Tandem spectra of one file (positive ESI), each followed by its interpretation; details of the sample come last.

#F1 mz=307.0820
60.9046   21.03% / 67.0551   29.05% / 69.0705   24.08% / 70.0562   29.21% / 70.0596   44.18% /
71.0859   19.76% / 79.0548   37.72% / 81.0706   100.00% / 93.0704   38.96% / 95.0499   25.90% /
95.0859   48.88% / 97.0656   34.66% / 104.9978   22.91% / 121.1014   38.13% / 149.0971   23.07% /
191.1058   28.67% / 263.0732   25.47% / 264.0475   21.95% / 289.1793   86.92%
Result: Low-mass fragments fit 121.1014 C9H13+, 95.0859 C7H11+, 93.0704 C7H9+, 81.0706 C6H9+, 79.0548 C6H7+, 71.0859 C5H11+, 69.0705 C5H9+, 67.0551 C5H7+. No formula scored well. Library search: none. Observed at 5.1 min.

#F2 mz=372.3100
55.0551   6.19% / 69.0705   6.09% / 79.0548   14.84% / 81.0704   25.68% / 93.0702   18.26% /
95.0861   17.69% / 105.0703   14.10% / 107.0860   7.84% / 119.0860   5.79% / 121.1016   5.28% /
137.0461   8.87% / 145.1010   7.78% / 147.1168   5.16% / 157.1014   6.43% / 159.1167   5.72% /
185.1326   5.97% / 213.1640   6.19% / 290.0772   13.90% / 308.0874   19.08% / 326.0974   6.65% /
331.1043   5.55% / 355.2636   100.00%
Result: Ion formula C21H42NO4+; adduct and structure open. A better scan would help confirm this. Much of the strong signal is not assigned to this ion. Observed at 5.1 min.

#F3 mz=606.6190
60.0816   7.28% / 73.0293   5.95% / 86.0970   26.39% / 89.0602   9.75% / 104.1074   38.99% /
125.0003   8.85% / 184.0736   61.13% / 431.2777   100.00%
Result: Low-mass fragments fit 104.1074 C5H14NO+, 89.0602 C4H9O2+, 86.0970 C5H12N+, 73.0293 C3H5O2+, 60.0816 C3H10N+. Commonly read as 104.1074 (choline), though other structures fit. No formula scored well. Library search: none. Observed at 5.1 min.

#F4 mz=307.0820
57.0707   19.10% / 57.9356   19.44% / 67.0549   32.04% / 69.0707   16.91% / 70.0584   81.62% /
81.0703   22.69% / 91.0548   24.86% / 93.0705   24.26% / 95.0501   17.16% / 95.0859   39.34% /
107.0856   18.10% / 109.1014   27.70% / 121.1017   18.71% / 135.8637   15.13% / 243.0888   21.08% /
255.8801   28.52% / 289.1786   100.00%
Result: Best ion formula, uncertain: C15H15O7+. This spectrum alone may not be enough to confirm it. Observed at 5.1 min.

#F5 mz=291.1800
55.0550   49.08% (C4H7+) / 56.9654   13.66% / 57.0706   18.79% (C4H9+) / 69.0706   23.34% (C5H9+) / 79.0550   13.07% (C6H7+) /
81.0704   24.81% (C6H9+) / 89.0602   17.57% (C4H9O2+) / 93.0704   28.61% (C7H9+) / 95.0494   14.78% (C6H7O+) / 95.0859   22.18% (C7H11+) /
105.0703   19.35% (C8H9+) / 107.0857   19.54% (C8H11+) / 111.0442   19.23% (C6H7O2+) / 119.0858   17.76% (C9H11+) / 131.0854   22.36% (C10H11+) /
155.0700   15.63% (C8H11O3+) / 157.1017   14.78% (C12H13+) / 163.1329   18.98% (C8H19O3+) / 173.0810   52.87% (C8H13O4+) / 176.1433   50.27% /
177.1471   100.00% / 273.1850   46.41%
Result: Likely formula C14H26O6 ([M+H]+, ion C14H27O6+). Confidence 0.94. Observed at 5.1 min.

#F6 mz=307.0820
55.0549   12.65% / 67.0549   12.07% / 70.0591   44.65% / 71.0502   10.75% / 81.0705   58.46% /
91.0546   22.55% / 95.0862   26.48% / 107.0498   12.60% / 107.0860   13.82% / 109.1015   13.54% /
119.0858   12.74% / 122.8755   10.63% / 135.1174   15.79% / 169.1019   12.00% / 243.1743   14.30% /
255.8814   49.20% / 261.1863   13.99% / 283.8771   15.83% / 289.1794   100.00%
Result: Best ion formula, uncertain: C16H11N4O3+. This spectrum alone may not be enough to confirm it. Observed at 5.1 min.

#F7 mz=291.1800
55.0551   34.90% (C4H7+) / 67.0549   38.78% (C5H7+) / 81.0704   81.59% (C6H9+) / 83.0496   27.45% (C5H7O+) / 91.0545   44.12% (C7H7+) /
93.0705   32.35% (C7H9+) / 95.0495   23.96% (C6H7O+) / 95.0860   34.73% (C7H11+) / 105.0703   100.00% (C8H9+) / 107.0855   76.12% (C8H11+) /
109.0652   26.20% (C7H9O+) / 111.0443   24.02% (C6H7O2+) / 119.0860   33.90% (C9H11+) / 123.0809   24.84% (C8H11O+) / 159.1163   22.90% (C12H15+) /
163.1323   31.69% (C8H19O3+) / 163.1457   21.31% / 169.0083   21.57% / 171.1165   29.61% (C13H15+) / 173.0813   44.57% (C8H13O4+) /
177.1465   36.65% / 273.1855   42.24%
Result: Likely formula C14H26O6 ([M+H]+, ion C14H27O6+). A better scan would help confirm this. Confidence 0.91. Observed at 5.1 min.
Candidates for C14H26O6 [M+H]+, with the chance of each: 6-[2-(2-butoxyethoxy)ethoxy]-6-oxohexanoic acid, CCCCOCCOCCOC(=O)CCCCC(=O)O: 0.42; other: 0.58

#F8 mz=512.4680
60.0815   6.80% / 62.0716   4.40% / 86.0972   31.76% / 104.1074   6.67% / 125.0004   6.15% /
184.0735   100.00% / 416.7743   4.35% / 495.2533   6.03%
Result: Low-mass fragments fit 104.1074 C5H14NO+, 86.0972 C5H12N+, 60.0815 C3H10N+. No formula scored well. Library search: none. Observed at 5.1 min.

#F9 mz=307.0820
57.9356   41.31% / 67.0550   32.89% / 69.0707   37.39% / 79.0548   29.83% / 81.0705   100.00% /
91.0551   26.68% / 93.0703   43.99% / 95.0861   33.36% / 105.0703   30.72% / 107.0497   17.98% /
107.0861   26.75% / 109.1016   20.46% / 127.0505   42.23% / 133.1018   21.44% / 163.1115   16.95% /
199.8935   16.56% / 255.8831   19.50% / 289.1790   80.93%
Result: Best ion formula, uncertain: C16H11N4O3+. This spectrum alone may not be enough to confirm it. Observed at 5.2 min.

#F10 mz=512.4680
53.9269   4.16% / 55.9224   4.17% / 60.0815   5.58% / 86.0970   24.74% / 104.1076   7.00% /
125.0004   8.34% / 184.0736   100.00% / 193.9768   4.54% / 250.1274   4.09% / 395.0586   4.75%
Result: Low-mass fragments fit 104.1076 C5H14NO+, 86.0970 C5H12N+, 60.0815 C3H10N+. No formula scored well. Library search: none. Observed at 5.2 min.

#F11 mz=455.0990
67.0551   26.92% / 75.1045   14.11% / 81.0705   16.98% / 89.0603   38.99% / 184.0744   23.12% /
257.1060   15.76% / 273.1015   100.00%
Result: Low-mass fragments fit 89.0603 C4H9O2+, 81.0705 C6H9+, 67.0551 C5H7+. Commonly read as 89.0603 (polyethylene glycol unit), though other structures fit. Ranked ion formulas (unconfirmed): C20H23O10S+ (90% of fragment height). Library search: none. Observed at 5.2 min.

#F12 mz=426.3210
59.0500   26.06% (C3H7O+) / 79.0181   19.42% (C5H3O+) / 86.0968   27.23% / 87.0446   27.17% (C4H7O2+) / 95.0856   18.27% (C7H11+) /
103.0392   29.85% (C4H7O3+) / 104.1077   26.41% / 168.0814   26.41% (C12H10N+) / 294.1857   48.50% / 337.0771   22.43% /
367.7129   20.55% / 408.2541   100.00%
Result: Ion formula C24H44NO5+; adduct and structure open. Class: Steroids and steroid derivatives. A better scan would help confirm this. Confidence 0.97. Observed at 5.2 min.

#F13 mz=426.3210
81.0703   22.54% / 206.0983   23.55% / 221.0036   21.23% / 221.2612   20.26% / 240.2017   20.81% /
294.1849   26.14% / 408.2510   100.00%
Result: Ion formula C24H44NO5+; adduct and structure open. A better scan would help confirm this. Observed at 5.2 min.

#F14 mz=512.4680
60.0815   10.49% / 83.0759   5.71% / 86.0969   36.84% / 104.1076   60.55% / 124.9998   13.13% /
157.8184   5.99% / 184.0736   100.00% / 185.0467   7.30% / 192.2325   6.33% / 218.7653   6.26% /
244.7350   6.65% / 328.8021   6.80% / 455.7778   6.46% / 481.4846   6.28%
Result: Low-mass fragments fit 104.1076 C5H14NO+, 86.0969 C5H12N+, 60.0815 C3H10N+. Commonly read as 104.1076 (choline), though other structures fit. No formula scored well. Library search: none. Observed at 5.2 min.

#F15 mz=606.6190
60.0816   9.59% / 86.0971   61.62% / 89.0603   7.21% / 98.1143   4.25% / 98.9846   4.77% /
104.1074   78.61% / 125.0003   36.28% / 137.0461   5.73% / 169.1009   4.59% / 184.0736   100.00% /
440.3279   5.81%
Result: Low-mass fragments fit 104.1074 C5H14NO+, 89.0603 C4H9O2+, 86.0971 C5H12N+, 60.0816 C3H10N+. Commonly read as 104.1074 (choline), though other structures fit. No formula scored well. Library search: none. Observed at 5.2 min.

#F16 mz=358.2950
55.0552   28.64% (C4H7+) / 67.0551   34.18% (C5H7+) / 69.0705   44.24% (C5H9+) / 72.0816   28.78% / 79.0547   43.55% (C6H7+) /
81.0706   53.96% (C6H9+) / 91.0546   24.66% (C7H7+) / 93.0705   47.27% (C7H9+) / 95.0861   31.86% (C7H11+) / 107.0496   23.23% (C7H7O+) /
107.0853   27.73% (C8H11+) / 139.1119   100.00% (C9H15O+) / 203.0802   25.24% / 215.7646   21.34% / 261.8473   20.75% /
294.2053   24.12% / 298.2802   28.59% / 340.2119   87.84%
Result: Best ion formula, uncertain: C20H40NO4+. Confidence 0.79. Observed at 5.2 min.

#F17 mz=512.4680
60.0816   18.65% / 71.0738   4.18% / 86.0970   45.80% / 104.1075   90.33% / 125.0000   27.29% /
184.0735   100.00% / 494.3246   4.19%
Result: Low-mass fragments fit 104.1075 C5H14NO+, 86.0970 C5H12N+, 60.0816 C3H10N+. Commonly read as 104.1075 (choline), though other structures fit. No formula scored well. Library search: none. Observed at 5.2 min.

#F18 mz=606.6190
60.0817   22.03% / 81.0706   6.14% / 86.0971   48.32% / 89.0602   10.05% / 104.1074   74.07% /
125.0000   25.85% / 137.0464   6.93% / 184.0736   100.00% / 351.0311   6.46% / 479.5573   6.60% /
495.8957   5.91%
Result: Low-mass fragments fit 104.1074 C5H14NO+, 89.0602 C4H9O2+, 86.0971 C5H12N+, 81.0706 C6H9+, 60.0817 C3H10N+. Commonly read as 104.1074 (choline), though other structures fit. No formula scored well. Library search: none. Observed at 5.2 min.

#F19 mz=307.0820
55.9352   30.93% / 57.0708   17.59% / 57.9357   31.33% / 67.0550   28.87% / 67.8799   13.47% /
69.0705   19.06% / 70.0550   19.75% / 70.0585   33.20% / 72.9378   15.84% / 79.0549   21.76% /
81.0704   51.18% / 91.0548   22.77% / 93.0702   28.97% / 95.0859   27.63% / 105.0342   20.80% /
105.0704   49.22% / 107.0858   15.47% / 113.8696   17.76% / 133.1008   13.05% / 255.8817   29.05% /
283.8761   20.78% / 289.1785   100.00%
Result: Best ion formula, uncertain: C16H11N4O3+. This spectrum alone may not be enough to confirm it. Observed at 5.3 min.

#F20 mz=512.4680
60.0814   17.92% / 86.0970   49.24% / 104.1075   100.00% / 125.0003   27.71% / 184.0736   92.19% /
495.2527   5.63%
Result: Low-mass fragments fit 104.1075 C5H14NO+, 86.0970 C5H12N+, 60.0814 C3H10N+. Commonly read as 104.1075 (choline), though other structures fit. No formula scored well. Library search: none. Observed at 5.3 min.

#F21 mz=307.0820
55.0552   25.51% (C4H7+) / 57.9356   37.31% / 67.0550   98.16% (C5H7+) / 69.0706   37.53% (C5H9+) / 79.0548   80.13% (C6H7+) /
81.0706   100.00% (C6H9+) / 91.0548   95.38% (C7H7+) / 93.0703   46.10% (C7H9+) / 95.0502   28.71% (C6H7O+) / 95.0861   81.52% (C7H11+) /
105.0704   33.64% (C8H9+) / 107.0857   46.55% (C8H11+) / 109.1016   33.31% / 119.0856   41.90% (C9H11+) / 131.0862   36.45% (C10H11+) /
147.0810   24.11% (C10H11O+) / 191.1065   76.96% (C12H15O2+) / 255.8826   62.83% / 261.1846   91.60% / 278.8954   25.28% /
283.8753   33.70% / 289.1805   95.66%
Result: Best ion formula, uncertain: C15H15O7+. This spectrum alone may not be enough to confirm it. Confidence 0.70. Observed at 5.3 min.

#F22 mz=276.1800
52.9182   33.84% / 56.9658   36.53% / 57.0707   94.05% (C4H9+) / 62.9714   37.19% / 70.0658   39.40% /
71.0863   56.78% (C5H11+) / 84.9604   68.72% / 89.0603   100.00% (C4H9O2+) / 93.0707   52.44% (C7H9+) / 99.9873   50.25% /
103.1127   41.78% (C6H15O+) / 123.1174   49.67% (C9H15+) / 131.0851   37.02% (C10H11+) / 151.0967   82.15% (C6H15O4+) / 167.1070   73.06% (C10H15O2+) /
208.8843   51.78% / 225.0730   41.88% / 227.1280   51.49% (C12H19O4+ (CH7NO lost)) / 252.8730   72.31%
Result: Best ion formula, uncertain: C13H26NO5+. A better scan would help confirm this. Confidence 0.83. Observed at 5.3 min.

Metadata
Species: Papio
Acquired on: Q Exactive
Preparation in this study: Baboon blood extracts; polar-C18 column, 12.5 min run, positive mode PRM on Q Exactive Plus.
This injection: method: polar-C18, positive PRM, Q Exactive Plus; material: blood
Dataset: Massive UTEP BB Pos PRM 04192019
Repository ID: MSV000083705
